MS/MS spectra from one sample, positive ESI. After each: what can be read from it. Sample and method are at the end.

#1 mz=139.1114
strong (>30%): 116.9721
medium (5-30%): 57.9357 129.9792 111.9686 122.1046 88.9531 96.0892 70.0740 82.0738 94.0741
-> Composition C9H15O+; not identified further. This scan alone may not settle the call. Some main peaks are unassigned, so the spectrum may be mixed. RT 36.5 min.

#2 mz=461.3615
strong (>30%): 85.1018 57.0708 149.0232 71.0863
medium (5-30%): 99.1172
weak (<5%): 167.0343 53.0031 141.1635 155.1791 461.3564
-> Tentatively CC(C)CCCCCCCCOC(=O)c1ccccc1C(=O)OCCCCCCCC(C)C or a related isomer (C29H48O4, [M+H]+). Class: Benzene and substituted derivatives. Estimated probability 0.51. RT 36.5 min.
Annotated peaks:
57.0708 C4H9+
71.0863 C5H11+
85.1018 C6H13+
99.1172 C7H15+
149.0232 C8H5O3+
167.0343 C8H7O4+
Possible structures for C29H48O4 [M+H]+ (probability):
CC(C)CCCCCCCCOC(=O)c1ccccc1C(=O)OCCCCCCCC(C)C (0.16)
1-O-decyl 2-O-undecyl benzene-1,2-dicarboxylate, CCCCCCCCCCCOC(=O)c1ccccc1C(=O)OCCCCCCCCCC (0.08)
CC(C)CCCCCCCCCCOC(=O)c1ccccc1C(=O)OCCCCCC(C)C (0.05)
1-O-decyl 2-O-(9-methyldecyl) benzene-1,2-dicarboxylate, CCCCCCCCCCOC(=O)c1ccccc1C(=O)OCCCCCCCCC(C)C (0.04)
2-O-(8-methylnonyl) 1-O-undecyl benzene-1,2-dicarboxylate, CCCCCCCCCCCOC(=O)c1ccccc1C(=O)OCCCCCCCC(C)C (0.03)
something else (0.64)

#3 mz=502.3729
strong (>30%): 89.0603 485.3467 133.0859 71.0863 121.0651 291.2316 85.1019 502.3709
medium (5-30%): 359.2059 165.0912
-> Tentatively CCCCCCCCCc1ccc(OCCOCCOCCOCCOCCOCCO)cc1 or a related isomer (C27H48O7, [M+NH4]+). Class: Benzene and substituted derivatives. Estimated probability 0.51. RT 36.6 min.
Annotated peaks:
71.0863 C5H11+
85.1019 C6H13+
121.0651 C8H9O+
165.0912 C10H13O2+
502.3709 precursor
Possible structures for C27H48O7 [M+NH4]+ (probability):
CCCCCCC(C)(C)c1ccc(OCCOCCOCCOCCOCCOCCO)cc1 (0.21)
CCCCCCCCCc1ccc(OCCOCCOCCOCCOCCOCCO)cc1 (0.14)
something else (0.65)

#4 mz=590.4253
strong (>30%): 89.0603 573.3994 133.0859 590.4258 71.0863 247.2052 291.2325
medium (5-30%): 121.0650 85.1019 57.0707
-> Tentatively CCCCCCCCCc1ccc(OCCOCCOCCOCCOCCOCCOCCOCCO)cc1 or a related isomer (C31H56O9, [M+NH4]+). Class: Phenol ethers. Estimated probability 0.53. RT 36.6 min.
Annotated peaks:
57.0707 C4H9+
71.0863 C5H11+
85.1019 C6H13+
121.0650 C8H9O+
291.2325 C19H31O2+
590.4258 precursor
Possible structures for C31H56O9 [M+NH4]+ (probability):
CCCCCCCCCc1ccc(OCCOCCOCCOCCOCCOCCOCCOCCO)cc1 (0.42)
CCCCCCC(C)(C)c1ccc(OCCOCCOCCOCCOCCOCCOCCOCCO)cc1 (0.07)
CCC(C)CCC(CC)c1ccc(OCCOCCOCCOCCOCCOCCOCCOCCO)cc1 (0.03)
something else (0.48)

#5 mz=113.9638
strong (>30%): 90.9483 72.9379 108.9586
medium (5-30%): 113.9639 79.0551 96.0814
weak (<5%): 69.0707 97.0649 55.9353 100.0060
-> Reads as iron adduct ion (FeC2H4NO+). Estimated probability 0.97. RT 36.6 min.

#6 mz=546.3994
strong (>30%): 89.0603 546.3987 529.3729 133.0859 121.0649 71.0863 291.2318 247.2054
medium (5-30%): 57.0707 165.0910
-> Tentatively CCCCCCCCCc1ccc(OCCOCCOCCOCCOCCOCCOCCO)cc1 (C29H52O8, [M+NH4]+). Estimated probability 0.56. RT 36.6 min.
Annotated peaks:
57.0707 C4H9+
71.0863 C5H11+
121.0649 C8H9O+
165.0910 C10H13O2+
546.3987 precursor
Possible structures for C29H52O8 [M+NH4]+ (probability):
CCCCCCCCCc1ccc(OCCOCCOCCOCCOCCOCCOCCO)cc1 (0.56)
CCCCCCC(C)(C)c1ccc(OCCOCCOCCOCCOCCOCCOCCO)cc1 (0.09)
CCC(C)CCC(CC)c1ccc(OCCOCCOCCOCCOCCOCCOCCO)cc1 (0.04)
something else (0.31)

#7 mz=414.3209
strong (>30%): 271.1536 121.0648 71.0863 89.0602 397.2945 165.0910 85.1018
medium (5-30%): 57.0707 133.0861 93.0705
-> Composition C23H44NO5+; not identified further. Estimated probability 1.00. RT 36.7 min.
Annotated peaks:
57.0707 C4H9+
71.0863 C5H11+
85.1018 C6H13+
93.0705 C7H9+
121.0648 C8H9O+
165.0910 C10H13O2+

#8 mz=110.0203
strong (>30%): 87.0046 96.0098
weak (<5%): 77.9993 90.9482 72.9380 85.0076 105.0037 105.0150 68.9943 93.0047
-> Reads as magnesium adduct ion (MgC2H4N3O+). Estimated probability 0.92. RT 36.7 min.

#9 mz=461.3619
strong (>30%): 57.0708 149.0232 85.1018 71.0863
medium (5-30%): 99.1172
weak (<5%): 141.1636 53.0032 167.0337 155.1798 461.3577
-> Tentatively CC(C)CCCCCCCCOC(=O)c1ccccc1C(=O)OCCCCCCCC(C)C or a related isomer (C29H48O4, [M+H]+). Class: Benzene and substituted derivatives. Estimated probability 0.51. RT 36.7 min.
Annotated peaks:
57.0708 C4H9+
71.0863 C5H11+
85.1018 C6H13+
99.1172 C7H15+
149.0232 C8H5O3+
Possible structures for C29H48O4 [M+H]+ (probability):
CC(C)CCCCCCCCOC(=O)c1ccccc1C(=O)OCCCCCCCC(C)C (0.16)
1-O-decyl 2-O-undecyl benzene-1,2-dicarboxylate, CCCCCCCCCCCOC(=O)c1ccccc1C(=O)OCCCCCCCCCC (0.08)
CC(C)CCCCCCCCCCOC(=O)c1ccccc1C(=O)OCCCCCC(C)C (0.05)
1-O-decyl 2-O-(9-methyldecyl) benzene-1,2-dicarboxylate, CCCCCCCCCCOC(=O)c1ccccc1C(=O)OCCCCCCCCC(C)C (0.04)
2-O-(8-methylnonyl) 1-O-undecyl benzene-1,2-dicarboxylate, CCCCCCCCCCCOC(=O)c1ccccc1C(=O)OCCCCCCCC(C)C (0.03)
something else (0.64)

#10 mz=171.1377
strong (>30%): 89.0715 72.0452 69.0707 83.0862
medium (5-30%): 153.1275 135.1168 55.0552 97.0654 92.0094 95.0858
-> C10H19O2+; most likely C10H18O2 as [M+H]+. No structure assigned. Estimated probability 0.99. RT 36.7 min.
Annotated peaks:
55.0552 C4H7+
69.0707 C5H9+
83.0862 C6H11+ (loss of C4H8O2)
95.0858 C7H11+ (loss of C3H8O2)
97.0654 C6H9O+ (loss of C4H10O)
135.1168 C10H15+ (loss of 2 H2O)
153.1275 C10H17O+ (loss of H2O)
Possible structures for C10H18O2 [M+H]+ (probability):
3-hexenyl butyrate, CCC=CCCOC(=O)CCC (0.24)
delta-Decalactone, CCCCCC1CCCC(=O)O1 (0.10)
Citronellic acid, CC(C)=CCCC(C)CC(=O)O (0.06)
3Z-Hexenyl isobutyrate, CCC=CCCOC(=O)C(C)C (0.04)
something else (0.56)

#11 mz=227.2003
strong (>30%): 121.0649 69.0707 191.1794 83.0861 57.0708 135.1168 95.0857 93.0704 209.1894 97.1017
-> Composition C14H27O2+; not identified further. Class: Fatty Acyls. Estimated probability 1.00. RT 36.8 min.
Annotated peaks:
57.0708 C4H9+
69.0707 C5H9+
83.0861 C6H11+
93.0704 C7H9+
95.0857 C7H11+
97.1017 C7H13+
191.1794 C14H23+ (loss of 2 H2O)

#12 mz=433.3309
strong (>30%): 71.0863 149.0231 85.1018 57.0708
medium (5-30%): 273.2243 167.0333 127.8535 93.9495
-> C27H45O4+; most likely C27H44O4 as [M+H]+. No structure assigned. Class: Benzene and substituted derivatives. Estimated probability 0.92. RT 36.8 min.
Annotated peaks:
57.0708 C4H9+
71.0863 C5H11+
85.1018 C6H13+
149.0231 C8H5O3+
Possible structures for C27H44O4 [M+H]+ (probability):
CC(C)CCCCCCCOC(=O)c1ccccc1C(=O)OCCCCCCC(C)C (0.14)
2-O-decyl 1-O-nonyl benzene-1,2-dicarboxylate, CCCCCCCCCCOC(=O)c1ccccc1C(=O)OCCCCCCCCC (0.09)
something else (0.77)

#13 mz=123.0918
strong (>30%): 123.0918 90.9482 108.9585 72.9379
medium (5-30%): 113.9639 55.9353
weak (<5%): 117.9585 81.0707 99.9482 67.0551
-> Likely inorganic or metal-containing ion. This scan alone may not settle the call. Estimated probability 0.78. RT 36.8 min.

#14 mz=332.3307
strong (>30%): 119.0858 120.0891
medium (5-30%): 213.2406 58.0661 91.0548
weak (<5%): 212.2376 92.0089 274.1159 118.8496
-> Likely dodecyl-[(4-ethylphenyl)methyl]-dimethylazanium, CCCCCCCCCCCC[N+](C)(C)Cc1ccc(CC)cc1 or a close isomer (C23H42N, [M]+). Class: Benzene and substituted derivatives. Estimated probability 0.70. RT 36.8 min.
Annotated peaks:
58.0661 C3H8N+
91.0548 C7H7+
119.0858 C9H11+
212.2376 C14H30N+
Possible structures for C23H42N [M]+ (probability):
dodecyl-[(4-ethylphenyl)methyl]-dimethylazanium, CCCCCCCCCCCC[N+](C)(C)Cc1ccc(CC)cc1 (0.70)
something else (0.30)

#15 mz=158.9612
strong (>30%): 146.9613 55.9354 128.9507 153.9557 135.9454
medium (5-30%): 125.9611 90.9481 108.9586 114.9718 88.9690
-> Likely inorganic or metal-containing ion. Estimated probability 0.80. RT 36.9 min.

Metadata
Acquired on: Q Exactive
Method: iterative inclusion list acquisition
Material: sewage sludge
Data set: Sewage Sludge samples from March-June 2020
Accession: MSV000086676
